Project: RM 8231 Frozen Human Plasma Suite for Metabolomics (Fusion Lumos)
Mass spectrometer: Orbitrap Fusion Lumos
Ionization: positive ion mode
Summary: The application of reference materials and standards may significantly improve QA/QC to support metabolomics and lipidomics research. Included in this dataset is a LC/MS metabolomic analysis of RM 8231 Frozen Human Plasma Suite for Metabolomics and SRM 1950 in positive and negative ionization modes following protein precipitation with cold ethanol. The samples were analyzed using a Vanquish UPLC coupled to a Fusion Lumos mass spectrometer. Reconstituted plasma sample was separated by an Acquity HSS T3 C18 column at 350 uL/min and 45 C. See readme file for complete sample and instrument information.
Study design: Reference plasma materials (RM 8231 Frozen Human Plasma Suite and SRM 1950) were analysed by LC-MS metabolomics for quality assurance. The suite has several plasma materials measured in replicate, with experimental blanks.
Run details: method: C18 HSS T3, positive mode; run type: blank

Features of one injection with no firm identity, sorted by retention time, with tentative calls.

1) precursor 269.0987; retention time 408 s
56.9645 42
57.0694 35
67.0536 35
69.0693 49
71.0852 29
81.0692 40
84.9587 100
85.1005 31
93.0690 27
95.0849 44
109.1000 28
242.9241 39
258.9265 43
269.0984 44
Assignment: By mass alone: 109.1000 C8H13+, 95.0849 C7H11+, 85.1005 C6H13+, 81.0692 C6H9+, 71.0852 C5H11+, 69.0693 C5H9+, 67.0536 C5H7+, 57.0694 C4H9+. No confident formula. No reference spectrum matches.

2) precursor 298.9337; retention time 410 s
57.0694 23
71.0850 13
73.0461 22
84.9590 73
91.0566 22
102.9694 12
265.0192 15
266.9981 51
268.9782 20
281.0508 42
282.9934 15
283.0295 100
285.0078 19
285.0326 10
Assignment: By mass alone: 71.0850 C5H11+, 57.0694 C4H9+. No confident formula. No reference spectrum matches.

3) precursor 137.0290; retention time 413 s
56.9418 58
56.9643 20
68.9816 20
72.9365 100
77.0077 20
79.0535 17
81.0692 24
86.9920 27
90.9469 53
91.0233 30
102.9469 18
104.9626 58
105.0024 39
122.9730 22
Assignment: Losses from the precursor: CH4O to 105.0024, CH2O2 to 91.0233, C2H4O2 to 77.0077. No confident formula. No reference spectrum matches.

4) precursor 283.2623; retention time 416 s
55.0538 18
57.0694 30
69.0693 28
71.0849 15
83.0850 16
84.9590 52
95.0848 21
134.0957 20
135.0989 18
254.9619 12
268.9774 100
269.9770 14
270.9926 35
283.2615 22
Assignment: The ion is C18H35O2+. This ion alone may not settle the call.

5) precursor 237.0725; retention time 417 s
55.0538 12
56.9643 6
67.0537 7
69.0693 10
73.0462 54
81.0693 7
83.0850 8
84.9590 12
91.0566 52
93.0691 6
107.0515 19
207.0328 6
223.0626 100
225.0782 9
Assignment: Likely siloxane background ion.

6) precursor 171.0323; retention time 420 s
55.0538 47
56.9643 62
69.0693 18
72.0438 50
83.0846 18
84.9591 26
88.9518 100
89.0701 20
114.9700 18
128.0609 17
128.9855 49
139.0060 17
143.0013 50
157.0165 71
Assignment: Losses from the precursor: C2H4 to 143.0013, CH4O to 139.0060, C3H6 to 128.9855, C4H8 to 114.9700. By mass alone: 55.0538 C4H7+. No confident formula. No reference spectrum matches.

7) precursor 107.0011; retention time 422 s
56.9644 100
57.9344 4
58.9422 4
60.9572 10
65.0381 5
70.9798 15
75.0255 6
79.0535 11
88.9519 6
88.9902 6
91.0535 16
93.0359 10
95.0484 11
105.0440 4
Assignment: Losses from the precursor: 2 H2O to 70.9798. No confident formula. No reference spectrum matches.

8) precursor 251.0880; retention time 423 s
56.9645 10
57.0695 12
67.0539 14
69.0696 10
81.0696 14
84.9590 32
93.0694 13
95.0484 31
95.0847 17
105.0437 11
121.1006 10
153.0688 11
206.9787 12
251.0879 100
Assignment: By mass alone: 105.0437 C6H5N2+, 95.0847 C7H11+, 95.0484 C6H7O+, 93.0694 C7H9+, 81.0696 C6H9+, 69.0696 C5H9+, 67.0539 C5H7+, 57.0695 C4H9+. No confident formula. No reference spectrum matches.
